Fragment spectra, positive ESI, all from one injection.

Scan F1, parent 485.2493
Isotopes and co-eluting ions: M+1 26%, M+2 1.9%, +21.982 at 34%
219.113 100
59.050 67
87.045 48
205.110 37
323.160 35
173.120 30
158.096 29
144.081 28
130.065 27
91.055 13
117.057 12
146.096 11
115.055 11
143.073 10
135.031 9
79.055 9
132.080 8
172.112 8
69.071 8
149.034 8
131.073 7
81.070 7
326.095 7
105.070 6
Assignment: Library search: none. No formula scored well. By mass alone: 130.065 C9H8N+, 91.055 C7H7+, 87.045 C4H7O2+. Commonly read as 130.065 (indole methylene), though other structures fit. Retention time: 7.7 min. Energy setting: 60.

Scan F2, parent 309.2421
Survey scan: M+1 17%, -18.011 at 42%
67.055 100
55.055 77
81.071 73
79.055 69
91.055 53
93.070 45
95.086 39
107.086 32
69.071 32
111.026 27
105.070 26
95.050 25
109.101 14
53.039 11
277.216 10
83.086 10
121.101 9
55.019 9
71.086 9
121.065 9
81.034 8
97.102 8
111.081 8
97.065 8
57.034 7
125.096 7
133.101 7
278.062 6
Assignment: Assigned ions: 81.071 C6H9+, 79.055 C6H7+, 67.055 C5H7+, 55.055 C4H7+. Tentatively the lipid MG 16:2 (C19H34O4, [M+H-H2O]+). (p = 0.56). Retention time: 8.0 min. Energy setting: 60.

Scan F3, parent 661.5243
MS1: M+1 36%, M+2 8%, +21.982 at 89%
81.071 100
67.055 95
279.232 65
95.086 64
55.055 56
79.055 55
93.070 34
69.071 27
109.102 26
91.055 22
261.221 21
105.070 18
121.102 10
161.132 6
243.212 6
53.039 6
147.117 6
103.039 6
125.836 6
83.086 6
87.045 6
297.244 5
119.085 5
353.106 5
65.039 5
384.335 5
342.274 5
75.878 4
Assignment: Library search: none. No formula scored well. By mass alone: 95.086 C7H11+, 81.071 C6H9+, 67.055 C5H7+. Retention time: 8.0 min. Energy setting: 60.

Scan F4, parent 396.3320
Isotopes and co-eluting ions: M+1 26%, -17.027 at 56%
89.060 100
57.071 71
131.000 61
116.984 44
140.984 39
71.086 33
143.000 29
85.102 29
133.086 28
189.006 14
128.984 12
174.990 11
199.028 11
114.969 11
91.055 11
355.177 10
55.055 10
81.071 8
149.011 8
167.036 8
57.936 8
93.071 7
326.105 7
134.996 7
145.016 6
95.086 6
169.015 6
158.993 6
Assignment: [M+NH4]+ of C20H42O6; a weak lead is 2-[2-[2-[2-(2-decoxyethoxy)ethoxy]ethoxy]ethoxy]ethanol, CCCCCCCCCCOCCOCCOCCOCCOCCO or something close to it. This scan alone may not settle the call. (p = 0.50). Retention time: 8.5 min. Energy setting: 60.
Candidates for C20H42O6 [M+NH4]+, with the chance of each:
  29% 2-[2-[2-[2-(2-decoxyethoxy)ethoxy]ethoxy]ethoxy]ethanol, CCCCCCCCCCOCCOCCOCCOCCOCCO
  6% CCCCCCCCC(C)OCCOCCOCCOCCOCCO
  3% CCCCCCC(C)CCOCCOCCOCCOCCOCCO
  62% other

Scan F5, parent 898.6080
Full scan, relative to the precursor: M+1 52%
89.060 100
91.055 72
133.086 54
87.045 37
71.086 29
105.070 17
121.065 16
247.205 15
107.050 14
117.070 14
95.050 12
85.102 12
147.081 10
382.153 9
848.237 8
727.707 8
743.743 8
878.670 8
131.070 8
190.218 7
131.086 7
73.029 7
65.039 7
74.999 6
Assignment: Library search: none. No formula scored well. By mass alone: 133.086 C6H13O3+, 91.055 C7H7+, 89.060 C4H9O2+. Commonly read as 133.086 (polyethylene glycol unit), 91.055 (benzyl or tropylium), 89.060 (polyethylene glycol unit), though other structures fit. Retention time: 9.1 min. Energy setting: 60.

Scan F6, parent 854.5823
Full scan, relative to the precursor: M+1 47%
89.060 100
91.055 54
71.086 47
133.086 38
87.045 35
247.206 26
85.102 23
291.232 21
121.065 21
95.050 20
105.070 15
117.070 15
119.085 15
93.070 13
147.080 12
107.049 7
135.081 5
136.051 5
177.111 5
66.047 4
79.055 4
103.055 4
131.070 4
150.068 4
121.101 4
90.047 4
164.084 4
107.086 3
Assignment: Peaks explained: 247.206 C17H27O+, 133.086 C6H13O3+, 91.055 C7H7+, 89.060 C4H9O2+, 87.045 C4H7O2+, 71.086 C5H11+. [M+NH4]+ of C43H80O15; a weak lead is CCCCCCCCCc1ccc(OCCOCCOCCOCCOCCOCCOCCOCCOCCOCCOCCOCCOCCOCCO)cc1 or something close to it. (p = 0.52). Retention time: 9.2 min. Energy setting: 60.
Candidates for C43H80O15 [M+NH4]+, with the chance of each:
  33% CCCCCCCCCc1ccc(OCCOCCOCCOCCOCCOCCOCCOCCOCCOCCOCCOCCOCCOCCO)cc1
  6% CCC(C)CCC(CC)c1ccc(OCCOCCOCCOCCOCCOCCOCCOCCOCCOCCOCCOCCOCCOCCO)cc1
  4% CCCCCCC(C)(C)c1ccc(OCCOCCOCCOCCOCCOCCOCCOCCOCCOCCOCCOCCOCCOCCO)cc1
  57% other

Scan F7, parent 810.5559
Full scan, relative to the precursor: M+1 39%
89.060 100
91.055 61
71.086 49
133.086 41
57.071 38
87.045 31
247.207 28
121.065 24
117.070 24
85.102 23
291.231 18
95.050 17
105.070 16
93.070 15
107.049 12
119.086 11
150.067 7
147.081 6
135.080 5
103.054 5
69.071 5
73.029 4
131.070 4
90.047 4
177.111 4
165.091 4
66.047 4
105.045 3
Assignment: Fragment formulas: 133.086 C6H13O3+, 91.055 C7H7+, 89.060 C4H9O2+, 71.086 C5H11+. C41H80NO14+; most likely C41H76O14 as [M+NH4]+. No structure assigned. Likely class: Phenol ethers. (p = 0.89). Retention time: 9.2 min. Energy setting: 60.
Candidates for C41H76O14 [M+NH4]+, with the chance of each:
  46% CCCCCCCCCc1ccc(OCCOCCOCCOCCOCCOCCOCCOCCOCCOCCOCCOCCOCCO)cc1
  7% CCCCCCC(C)(C)c1ccc(OCCOCCOCCOCCOCCOCCOCCOCCOCCOCCOCCOCCOCCO)cc1
  5% CCC(C)CCC(CC)c1ccc(OCCOCCOCCOCCOCCOCCOCCOCCOCCOCCOCCOCCOCCO)cc1
  4% CCCCCC(C)(CC)c1ccc(OCCOCCOCCOCCOCCOCCOCCOCCOCCOCCOCCOCCOCCO)cc1
  38% other

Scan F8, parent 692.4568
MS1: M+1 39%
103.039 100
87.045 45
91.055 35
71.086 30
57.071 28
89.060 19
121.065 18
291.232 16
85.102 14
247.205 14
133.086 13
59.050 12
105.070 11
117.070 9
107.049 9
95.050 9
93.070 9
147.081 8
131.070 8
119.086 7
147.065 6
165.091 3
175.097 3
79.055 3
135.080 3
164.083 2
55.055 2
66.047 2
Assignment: Fragments: 103.039 C4H7O3+, 91.055 C7H7+, 87.045 C4H7O2+. [M+NH4]+ of C35H62O12; a weak lead is CCCCCCCCCc1ccc(OCCOCCOCCOCCOCCOCCOCCOCCOCCOCC(=O)O)cc1 or something close to it. (p = 0.52). Retention time: 9.2 min. Energy setting: 60.
Candidates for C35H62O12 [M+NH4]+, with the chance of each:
  42% CCCCCCCCCc1ccc(OCCOCCOCCOCCOCCOCCOCCOCCOCCOCC(=O)O)cc1
  6% CCC(C)CCC(CC)c1ccc(OCCOCCOCCOCCOCCOCCOCCOCCOCCOCC(=O)O)cc1
  52% other

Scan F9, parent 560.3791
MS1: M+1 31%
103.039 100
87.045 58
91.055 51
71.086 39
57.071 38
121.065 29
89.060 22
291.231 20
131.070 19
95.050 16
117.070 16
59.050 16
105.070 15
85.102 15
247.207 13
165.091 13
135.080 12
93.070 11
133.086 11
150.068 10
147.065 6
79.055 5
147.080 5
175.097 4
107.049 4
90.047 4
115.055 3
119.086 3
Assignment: Main product ions: 103.039 C4H7O3+, 91.055 C7H7+, 87.045 C4H7O2+, 71.086 C5H11+. [M+NH4]+ of C29H50O9; a weak lead is CCCCCCCCCc1ccc(OCCOCCOCCOCCOCCOCCOCC(=O)O)cc1 or something close to it. (p = 0.52). Retention time: 9.3 min. Energy setting: 60.
Candidates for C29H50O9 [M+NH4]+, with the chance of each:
  36% CCCCCCCCCc1ccc(OCCOCCOCCOCCOCCOCCOCC(=O)O)cc1
  8% CCC(C)CCC(CC)c1ccc(OCCOCCOCCOCCOCCOCCOCC(=O)O)cc1
  56% other

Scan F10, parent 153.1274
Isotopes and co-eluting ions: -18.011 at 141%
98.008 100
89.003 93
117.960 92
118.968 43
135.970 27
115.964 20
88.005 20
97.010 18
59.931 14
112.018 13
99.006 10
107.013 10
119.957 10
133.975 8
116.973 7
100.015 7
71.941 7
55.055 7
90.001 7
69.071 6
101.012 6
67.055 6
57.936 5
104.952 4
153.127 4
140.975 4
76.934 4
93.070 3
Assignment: Best ion formula, uncertain: C10H17O+. The call may need more than this one scan. Some main peaks are unassigned, so the spectrum may be mixed. Retention time: 9.4 min. Energy setting: 60.

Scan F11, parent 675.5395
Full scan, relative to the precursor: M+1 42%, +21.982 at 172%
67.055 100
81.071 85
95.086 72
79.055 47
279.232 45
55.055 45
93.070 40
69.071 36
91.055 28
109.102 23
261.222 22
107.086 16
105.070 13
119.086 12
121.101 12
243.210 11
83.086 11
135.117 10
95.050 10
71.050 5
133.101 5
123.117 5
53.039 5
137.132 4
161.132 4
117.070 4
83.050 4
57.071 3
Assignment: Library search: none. No formula scored well. By mass alone: 95.086 C7H11+, 81.071 C6H9+, 79.055 C6H7+. Retention time: 9.6 min. Energy setting: 60.

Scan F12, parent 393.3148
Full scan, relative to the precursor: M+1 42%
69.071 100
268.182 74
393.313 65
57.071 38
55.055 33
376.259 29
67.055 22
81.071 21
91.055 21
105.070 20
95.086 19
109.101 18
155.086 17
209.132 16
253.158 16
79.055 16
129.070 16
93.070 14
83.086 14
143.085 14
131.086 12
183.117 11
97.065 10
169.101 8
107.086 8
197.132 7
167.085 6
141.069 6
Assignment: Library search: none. No formula scored well. By mass alone: 105.070 C8H9+, 91.055 C7H7+, 81.071 C6H9+. Commonly read as 91.055 (benzyl or tropylium), though other structures fit. Retention time: 9.7 min. Energy setting: 60.

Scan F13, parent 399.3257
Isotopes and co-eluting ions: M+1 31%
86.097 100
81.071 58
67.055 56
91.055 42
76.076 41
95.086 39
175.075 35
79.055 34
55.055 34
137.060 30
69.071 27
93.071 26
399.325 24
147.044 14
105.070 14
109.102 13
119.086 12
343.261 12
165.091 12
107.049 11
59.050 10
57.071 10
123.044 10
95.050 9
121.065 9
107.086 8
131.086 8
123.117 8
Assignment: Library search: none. No formula scored well. By mass alone: 86.097 C5H12N+, 81.071 C6H9+, 67.055 C5H7+. Commonly read as 86.097 (leucine or isoleucine immonium), though other structures fit. Retention time: 9.8 min. Energy setting: 60.

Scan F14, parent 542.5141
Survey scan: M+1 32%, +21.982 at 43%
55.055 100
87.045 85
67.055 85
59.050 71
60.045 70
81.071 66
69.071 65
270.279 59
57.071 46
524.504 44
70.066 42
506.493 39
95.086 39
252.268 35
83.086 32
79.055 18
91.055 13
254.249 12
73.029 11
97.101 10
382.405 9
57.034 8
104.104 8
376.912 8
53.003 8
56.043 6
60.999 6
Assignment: C33H68NO4+; most likely C33H67NO4 as [M+H]+. No structure assigned. Likely class: Sphingolipids. (p = 0.89). Retention time: 10.3 min. Energy setting: 60.

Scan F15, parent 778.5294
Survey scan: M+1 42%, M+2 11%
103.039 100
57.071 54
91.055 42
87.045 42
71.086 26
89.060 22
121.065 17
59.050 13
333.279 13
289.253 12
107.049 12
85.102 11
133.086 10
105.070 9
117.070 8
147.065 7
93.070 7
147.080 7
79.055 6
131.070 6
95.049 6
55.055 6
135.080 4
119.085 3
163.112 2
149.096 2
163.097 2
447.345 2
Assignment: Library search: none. No formula scored well. By mass alone: 103.039 C4H7O3+, 91.055 C7H7+, 87.045 C4H7O2+. Commonly read as 91.055 (benzyl or tropylium), though other structures fit. Retention time: 10.9 min. Energy setting: 60.

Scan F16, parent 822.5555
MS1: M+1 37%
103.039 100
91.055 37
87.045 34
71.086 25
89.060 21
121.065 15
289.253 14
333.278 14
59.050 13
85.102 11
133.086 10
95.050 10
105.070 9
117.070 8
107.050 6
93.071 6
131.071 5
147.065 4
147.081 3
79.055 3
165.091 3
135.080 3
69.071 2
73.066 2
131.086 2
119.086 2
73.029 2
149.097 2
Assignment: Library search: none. No formula scored well. By mass alone: 103.039 C4H7O3+, 91.055 C7H7+, 87.045 C4H7O2+. Commonly read as 91.055 (benzyl or tropylium), though other structures fit. Retention time: 10.9 min. Energy setting: 60.

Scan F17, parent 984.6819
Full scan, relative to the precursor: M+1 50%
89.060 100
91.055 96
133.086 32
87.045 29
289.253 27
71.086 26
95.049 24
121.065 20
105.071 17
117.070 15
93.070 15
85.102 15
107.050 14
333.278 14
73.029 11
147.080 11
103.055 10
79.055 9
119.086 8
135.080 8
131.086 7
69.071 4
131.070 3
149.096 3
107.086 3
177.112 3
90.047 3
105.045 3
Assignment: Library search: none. No formula scored well. By mass alone: 133.086 C6H13O3+, 91.055 C7H7+, 89.060 C4H9O2+. Commonly read as 133.086 (polyethylene glycol unit), 91.055 (benzyl or tropylium), 89.060 (polyethylene glycol unit), though other structures fit. Retention time: 11.0 min. Energy setting: 60.

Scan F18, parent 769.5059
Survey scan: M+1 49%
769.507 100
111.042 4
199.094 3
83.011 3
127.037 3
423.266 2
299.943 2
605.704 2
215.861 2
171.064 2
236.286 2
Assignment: Best ion formula, uncertain: C40H74NaO12+. This ion alone may not settle the call. Retention time: 11.4 min. Energy setting: 60.

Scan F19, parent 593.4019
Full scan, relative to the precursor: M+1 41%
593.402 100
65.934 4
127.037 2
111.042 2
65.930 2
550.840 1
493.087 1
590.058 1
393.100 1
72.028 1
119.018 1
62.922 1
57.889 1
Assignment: The ion is C32H58NaO8+. This ion alone may not settle the call. Retention time: 11.4 min. Energy setting: 60.

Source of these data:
Organism: Rattus norvegicus
Instrument: Thermo Q Exactive Orbitrap
This injection: time: 2 weeks; health: CCl4-induced liver fibrosis; dose: 100 mg/kg body weight; material: feces; treatment: 40% CCl4 + corn oil(Two times each week)
Dataset: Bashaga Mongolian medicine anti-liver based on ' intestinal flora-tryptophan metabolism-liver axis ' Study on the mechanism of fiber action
